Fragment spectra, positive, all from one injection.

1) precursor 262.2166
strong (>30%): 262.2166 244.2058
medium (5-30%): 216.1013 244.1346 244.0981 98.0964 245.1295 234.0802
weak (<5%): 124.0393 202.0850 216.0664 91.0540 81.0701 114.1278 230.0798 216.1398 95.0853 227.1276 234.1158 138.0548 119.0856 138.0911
Tentative composition C17H28NO+. Eluted at 6.3 min.
Annotated peaks: 262.2166 precursor | 244.2058 C17H26N+ (H2O lost) | 138.0911 C8H12NO+ | 119.0856 C9H11+ | 114.1278 C7H16N+ | 98.0964 C6H12N+ | 95.0853 C7H11+ | 91.0540 C7H7+ | 81.0701 C6H9+

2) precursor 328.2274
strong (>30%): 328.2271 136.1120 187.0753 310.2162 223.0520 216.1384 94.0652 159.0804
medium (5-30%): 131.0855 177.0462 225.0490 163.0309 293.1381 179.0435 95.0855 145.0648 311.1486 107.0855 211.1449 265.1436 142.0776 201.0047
Likely formula C21H29NO2 ([M+H]+, ion C21H30NO2+). Eluted at 6.5 min.
Annotated peaks: 328.2271 precursor | 310.2162 C21H28NO+ (H2O lost) | 216.1384 C14H18NO+ | 187.0753 C12H11O2+ | 159.0804 C11H11O+ | 145.0648 C10H9O+ | 142.0776 C11H10+• | 136.1120 C9H14N+ | 131.0855 C10H11+ | 107.0855 C8H11+ | 95.0855 C7H11+ | 94.0652 C6H8N+

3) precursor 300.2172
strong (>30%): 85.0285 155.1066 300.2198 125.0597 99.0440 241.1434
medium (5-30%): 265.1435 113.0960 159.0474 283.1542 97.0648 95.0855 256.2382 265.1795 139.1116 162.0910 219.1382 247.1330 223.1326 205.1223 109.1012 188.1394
Losses from the precursor: H2O + NH3 to 265.1795, C3H9N to 241.1434. Ranked ion formulas (unconfirmed): C16H30NO4+, score 0.53. Assuming C16H30NO4+: assigned ions: 265.1795 C16H25O3+, 241.1434 C13H21O4+, 223.1326 C13H19O3+, 219.1382 C14H19O2+, 205.1223 C13H17O2+, 162.0910 C10H12NO+, 155.1066 C9H15O2+, 139.1116 C9H15O+, 125.0597 C7H9O2+, 113.0960 C7H13O+, 109.1012 C8H13+, 99.0440 C5H7O2+, 97.0648 C6H9O+, 95.0855 C7H11+, 85.0285 C4H5O2+. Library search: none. Eluted at 6.6 min.

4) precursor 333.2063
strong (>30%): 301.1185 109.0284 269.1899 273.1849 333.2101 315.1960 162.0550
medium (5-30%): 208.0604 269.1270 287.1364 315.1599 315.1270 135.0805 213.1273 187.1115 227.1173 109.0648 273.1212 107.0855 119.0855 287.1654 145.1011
Likely formula C20H28O4 ([M+H]+, ion C20H29O4+). Eluted at 6.5 min.
Annotated peaks: 315.1960 C20H27O3+ (H2O lost) | 273.1849 C18H25O2+ (C2H4O2 lost) | 269.1899 C19H25O+ (CH2O2 + H2O lost) | 213.1273 C15H17O+ | 187.1115 C13H15O+ | 145.1011 C11H13+ | 135.0805 C9H11O+ | 119.0855 C9H11+ | 109.0648 C7H9O+ | 109.0284 C6H5O2+ | 107.0855 C8H11+

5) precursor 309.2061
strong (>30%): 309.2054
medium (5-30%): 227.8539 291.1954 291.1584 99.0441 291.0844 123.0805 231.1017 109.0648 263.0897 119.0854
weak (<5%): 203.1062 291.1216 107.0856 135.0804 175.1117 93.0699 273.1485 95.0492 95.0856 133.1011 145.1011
Tentative composition C18H29O4+. Eluted at 6.3 min.
Annotated peaks: 309.2054 precursor | 291.1954 C18H27O3+ (H2O lost) | 175.1117 C12H15O+ | 145.1011 C11H13+ | 135.0804 C9H11O+ | 123.0805 C8H11O+ | 119.0854 C9H11+ | 109.0648 C7H9O+ | 107.0856 C8H11+ | 99.0441 C5H7O2+ | 95.0856 C7H11+ | 95.0492 C6H7O+ | 93.0699 C7H9+

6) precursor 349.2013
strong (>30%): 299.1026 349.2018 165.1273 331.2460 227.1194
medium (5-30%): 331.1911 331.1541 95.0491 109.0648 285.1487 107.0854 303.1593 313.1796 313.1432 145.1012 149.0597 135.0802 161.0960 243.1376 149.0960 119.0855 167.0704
Composition C20H29O5+; not identified further. Eluted at 6.4 min.
Annotated peaks: 349.2018 precursor | 331.1911 C20H27O4+ (H2O lost) | 313.1796 C20H25O3+ (2 H2O lost) | 303.1593 C18H23O4+ (C2H6O lost) | 285.1487 C18H21O3+ (C2H8O2 lost) | 243.1376 C16H19O2+ | 167.0704 C9H11O3+ | 165.1273 C11H17O+ | 161.0960 C11H13O+ | 149.0960 C10H13O+ | 149.0597 C9H9O2+ | 145.1012 C11H13+ | 135.0802 C9H11O+ | 119.0855 C9H11+ | 109.0648 C7H9O+ | 107.0854 C8H11+ | 95.0491 C6H7O+

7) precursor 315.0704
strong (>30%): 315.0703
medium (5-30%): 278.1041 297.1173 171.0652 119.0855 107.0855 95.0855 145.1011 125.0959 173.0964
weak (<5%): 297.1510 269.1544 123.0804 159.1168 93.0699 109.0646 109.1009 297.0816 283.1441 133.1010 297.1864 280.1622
Fragments with one fitting formula: 171.0652 C8H11O4+, 145.1011 C11H13+, 125.0959 C8H13O+, 123.0804 C8H11O+, 119.0855 C9H11+, 109.1009 C8H13+, 109.0646 C7H9O+, 107.0855 C8H11+, 95.0855 C7H11+, 93.0699 C7H9+. Formula: undetermined. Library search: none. Eluted at 6.3 min.

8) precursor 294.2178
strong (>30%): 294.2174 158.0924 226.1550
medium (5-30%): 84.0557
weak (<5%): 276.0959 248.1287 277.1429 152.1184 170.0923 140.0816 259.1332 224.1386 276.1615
Losses from the precursor: C5H8 to 226.1550. Ranked ion formulas (unconfirmed): C16H28N3O2+, score 0.83. Assuming C16H28N3O2+: peaks explained: 226.1550 C11H20N3O2+, 158.0924 C6H12N3O2+, 84.0557 C3H6N3+. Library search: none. Eluted at 6.3 min.

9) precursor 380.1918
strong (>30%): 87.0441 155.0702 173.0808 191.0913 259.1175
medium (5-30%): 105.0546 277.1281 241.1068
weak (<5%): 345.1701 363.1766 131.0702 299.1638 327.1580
Likely CC(O)CC(=O)OC(C)CC(=O)OC(C)CC(=O)OC(C)CC(=O)O (C16H26O9, [M+NH4]+). Class: Carboxylic acids and derivatives. Eluted at 6.2 min.
Ranked candidates for C16H26O9 [M+NH4]+: CC(O)CC(=O)OC(C)CC(=O)OC(C)CC(=O)OC(C)CC(=O)O (0.71) | not listed (0.29)
Annotated peaks: 277.1281 C12H21O7+ | 259.1175 C12H19O6+ | 191.0913 C8H15O5+ | 173.0808 C8H13O4+ | 155.0702 C8H11O3+ | 105.0546 C4H9O3+ | 87.0441 C4H7O2+

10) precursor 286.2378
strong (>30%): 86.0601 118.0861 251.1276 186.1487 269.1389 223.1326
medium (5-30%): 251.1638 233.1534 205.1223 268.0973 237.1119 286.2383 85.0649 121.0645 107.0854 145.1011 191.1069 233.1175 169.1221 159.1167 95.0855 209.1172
Likely formula C16H31NO3 ([M+H]+, ion C16H32NO3+). Eluted at 6.3 min.
Annotated peaks: 286.2383 precursor | 186.1487 C10H20NO2+ | 169.1221 C10H17O2+ | 145.1011 C11H13+ | 121.0645 C8H9O+ | 118.0861 C5H12NO2+ | 107.0854 C8H11+ | 95.0855 C7H11+ | 86.0601 C4H8NO+ | 85.0649 C5H9O+

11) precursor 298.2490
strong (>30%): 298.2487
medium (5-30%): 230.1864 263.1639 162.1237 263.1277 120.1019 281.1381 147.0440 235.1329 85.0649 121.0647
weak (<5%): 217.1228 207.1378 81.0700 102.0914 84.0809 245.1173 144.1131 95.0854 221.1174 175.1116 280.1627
Losses from the precursor: C5H8 to 230.1864. Fragments with one fitting formula: 162.1237 C6H16N3O2+, 144.1131 C6H14N3O+, 120.1019 C5H14NO2+, 102.0914 C5H12NO+, 95.0854 C7H11+, 85.0649 C5H9O+, 84.0809 C5H10N+, 81.0700 C6H9+. Formula: undetermined. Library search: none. Eluted at 6.4 min.

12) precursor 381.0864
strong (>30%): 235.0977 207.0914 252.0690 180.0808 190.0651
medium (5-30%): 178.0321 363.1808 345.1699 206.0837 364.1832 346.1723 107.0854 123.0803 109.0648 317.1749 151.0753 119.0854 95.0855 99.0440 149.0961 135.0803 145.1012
Likely formula C18H13ClN6O2 ([M+H]+, ion C18H14ClN6O2+). Eluted at 6.6 min.
Ranked candidates for C18H13ClN6O2 [M+H]+: O=C(O)c1c(Cl)ncn1Cc1ccc(-c2ccccc2-c2nn[nH]n2)cc1 (0.17) | O=c1[nH]c(=O)n(Cc2ccc(-c3ccccc3-c3nn[nH]n3)cc2)cc1Cl (in silico) (0.03) | not listed (0.80)
Annotated peaks: 235.0977 C14H11N4+ | 207.0914 C14H11N2+ | 206.0837 C14H10N2+• | 190.0651 C14H8N+ | 180.0808 C13H10N+ | 109.0648 C7H9O+ | 99.0440 C5H7O2+

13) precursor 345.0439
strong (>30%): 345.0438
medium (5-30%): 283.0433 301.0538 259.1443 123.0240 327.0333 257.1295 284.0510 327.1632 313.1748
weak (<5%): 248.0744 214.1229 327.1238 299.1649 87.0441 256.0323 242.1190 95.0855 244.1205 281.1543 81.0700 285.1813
Tentative composition C17H11ClFN2O3+. This scan alone may not settle the call. Eluted at 6.3 min.

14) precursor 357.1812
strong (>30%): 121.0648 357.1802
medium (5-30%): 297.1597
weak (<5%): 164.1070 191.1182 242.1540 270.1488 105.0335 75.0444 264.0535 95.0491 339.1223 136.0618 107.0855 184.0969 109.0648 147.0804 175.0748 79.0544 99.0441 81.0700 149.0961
Likely formula C20H24N2O4 ([M+H]+, ion C20H25N2O4+). Eluted at 6.3 min.
Annotated peaks: 357.1802 precursor | 297.1597 C18H21N2O2+ (C2H4O2 lost) | 242.1540 C16H20NO+ | 191.1182 C11H15N2O+ | 164.1070 C10H14NO+ | 121.0648 C8H9O+

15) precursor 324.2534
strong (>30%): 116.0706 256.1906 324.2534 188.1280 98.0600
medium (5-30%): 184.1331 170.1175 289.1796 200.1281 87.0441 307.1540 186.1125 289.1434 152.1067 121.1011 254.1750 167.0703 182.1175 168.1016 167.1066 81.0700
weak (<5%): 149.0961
Tentative composition C19H34NO3+. Eluted at 6.4 min.
Annotated peaks: 324.2534 precursor | 256.1906 C14H26NO3+ (C5H8 lost) | 254.1750 C14H24NO3+ (C5H10 lost) | 200.1281 C10H18NO3+ | 188.1280 C9H18NO3+ | 186.1125 C9H16NO3+ | 184.1331 C10H18NO2+ | 182.1175 C10H16NO2+ | 170.1175 C9H16NO2+ | 168.1016 C9H14NO2+ | 167.1066 C10H15O2+ | 167.0703 C9H11O3+ | 152.1067 C9H14NO+ | 149.0961 C10H13O+ | 116.0706 C5H10NO2+ | 98.0600 C5H8NO+ | 87.0441 C4H7O2+ | 81.0700 C6H9+

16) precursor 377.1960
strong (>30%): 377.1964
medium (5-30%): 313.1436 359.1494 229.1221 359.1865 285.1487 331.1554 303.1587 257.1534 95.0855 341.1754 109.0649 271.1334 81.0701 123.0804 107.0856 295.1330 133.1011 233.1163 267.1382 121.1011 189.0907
Likely formula C21H28O6 ([M+H]+, ion C21H29O6+). Eluted at 6.4 min.
Annotated peaks: 377.1964 precursor | 341.1754 C21H25O4+ (2 H2O lost) | 313.1436 C19H21O4+ (C2H8O2 lost) | 303.1587 C18H23O4+ (C3H6O2 lost) | 295.1330 C19H19O3+ (C2H10O3 lost) | 285.1487 C18H21O3+ (C3H8O3 lost) | 271.1334 C17H19O3+ | 267.1382 C18H19O2+ | 257.1534 C17H21O2+ | 233.1163 C14H17O3+ | 229.1221 C15H17O2+ | 189.0907 C12H13O2+ | 123.0804 C8H11O+ | 109.0649 C7H9O+ | 107.0856 C8H11+ | 95.0855 C7H11+ | 81.0701 C6H9+

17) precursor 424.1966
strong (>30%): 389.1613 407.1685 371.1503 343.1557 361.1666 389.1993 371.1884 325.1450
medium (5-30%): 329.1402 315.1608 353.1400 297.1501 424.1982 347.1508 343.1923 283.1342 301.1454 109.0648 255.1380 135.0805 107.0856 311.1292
Likely formula C21H26O8 ([M+NH4]+, ion C21H30NO8+). Eluted at 6.4 min.

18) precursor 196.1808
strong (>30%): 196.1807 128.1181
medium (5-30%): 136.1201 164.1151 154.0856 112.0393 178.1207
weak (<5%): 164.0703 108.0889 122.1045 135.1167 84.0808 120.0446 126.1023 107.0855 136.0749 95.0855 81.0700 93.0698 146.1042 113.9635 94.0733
Losses from the precursor: C5H8 to 128.1181. Fragments with one fitting formula: 128.1181 C6H14N3+. Formula: undetermined. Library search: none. Eluted at 6.3 min.

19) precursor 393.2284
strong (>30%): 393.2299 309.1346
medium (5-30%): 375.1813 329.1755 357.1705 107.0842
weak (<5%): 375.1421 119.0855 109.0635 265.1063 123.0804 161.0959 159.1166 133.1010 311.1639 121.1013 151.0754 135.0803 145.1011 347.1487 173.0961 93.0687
Fragments with one fitting formula: 159.1166 C12H15+, 151.0754 C9H11O2+, 145.1011 C11H13+, 135.0803 C9H11O+, 123.0804 C8H11O+, 119.0855 C9H11+. Ranked ion formulas (unconfirmed): C23H29N4O2+, score 0.20. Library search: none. Eluted at 6.5 min.

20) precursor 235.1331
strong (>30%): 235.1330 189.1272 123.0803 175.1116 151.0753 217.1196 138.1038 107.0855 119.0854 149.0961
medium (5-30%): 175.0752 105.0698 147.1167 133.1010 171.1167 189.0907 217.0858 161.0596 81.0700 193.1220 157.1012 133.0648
Losses from the precursor: CH2O2 to 189.1272, C2H6O to 189.0907, C2H4O2 to 175.1116, CH2O2 + H2O to 171.1167. Fragments with one fitting formula: 171.1167 C13H15+, 157.1012 C12H13+, 149.0961 C10H13O+, 147.1167 C11H15+, 123.0803 C8H11O+, 119.0854 C9H11+, 107.0855 C8H11+, 105.0698 C8H9+, 81.0700 C6H9+. Formula: undetermined. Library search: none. Eluted at 6.6 min.

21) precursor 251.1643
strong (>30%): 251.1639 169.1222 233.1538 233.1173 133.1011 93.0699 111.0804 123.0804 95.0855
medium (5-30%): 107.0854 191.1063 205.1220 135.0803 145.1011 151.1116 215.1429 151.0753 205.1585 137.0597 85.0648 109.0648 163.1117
Likely formula C15H22O3 ([M+H]+, ion C15H23O3+). Eluted at 6.4 min.
Annotated peaks: 251.1639 precursor | 233.1538 C15H21O2+ (H2O lost) | 215.1429 C15H19O+ (2 H2O lost) | 205.1585 C14H21O+ (CH2O2 lost) | 205.1220 C13H17O2+ (C2H6O lost) | 191.1063 C12H15O2+ (C3H8O lost) | 169.1222 C10H17O2+ (C5H6O lost) | 163.1117 C11H15O+ (C4H8O2 lost) | 151.1116 C10H15O+ | 151.0753 C9H11O2+ | 145.1011 C11H13+ | 137.0597 C8H9O2+ | 135.0803 C9H11O+ | 123.0804 C8H11O+ | 111.0804 C7H11O+ | 109.0648 C7H9O+ | 107.0854 C8H11+ | 95.0855 C7H11+ | 93.0699 C7H9+ | 85.0648 C5H9O+

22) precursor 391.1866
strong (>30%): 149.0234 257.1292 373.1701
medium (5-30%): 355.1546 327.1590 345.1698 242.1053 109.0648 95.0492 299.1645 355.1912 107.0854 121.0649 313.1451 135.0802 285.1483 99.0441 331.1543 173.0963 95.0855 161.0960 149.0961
Likely formula C20H26N2O6 ([M+H]+, ion C20H27N2O6+). This scan alone may not settle the call. Eluted at 6.3 min.
Annotated peaks: 331.1543 C19H23O5+ (CH4N2O lost) | 299.1645 C19H23O3+ (CH4N2O3 lost) | 285.1483 C18H21O3+ | 257.1292 C15H17N2O2+ | 242.1053 C14H14N2O2+• | 173.0963 C12H13O+ | 161.0960 C11H13O+ | 149.0961 C10H13O+ | 149.0234 C8H5O3+ | 135.0802 C9H11O+ | 121.0649 C8H9O+ | 109.0648 C7H9O+ | 107.0854 C8H11+ | 99.0441 C5H7O2+ | 95.0855 C7H11+ | 95.0492 C6H7O+

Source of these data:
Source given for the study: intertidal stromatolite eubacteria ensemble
Mass spectrometer: Q Exactive
Study design: Dissolved organic matter in water from an intertidal stromatolite barrage pool was profiled at ten flagged sites over two days. The data pair with extracts of stromatolite substrate cores from the same site. Site S9 is marine water.
This injection: material: pool water (dissolved organic matter); site: S8; method: C18 reverse phase, positive ESI, Q Exactive; setting: stromatolite barrage pool; extract: methanol (100%)
Study: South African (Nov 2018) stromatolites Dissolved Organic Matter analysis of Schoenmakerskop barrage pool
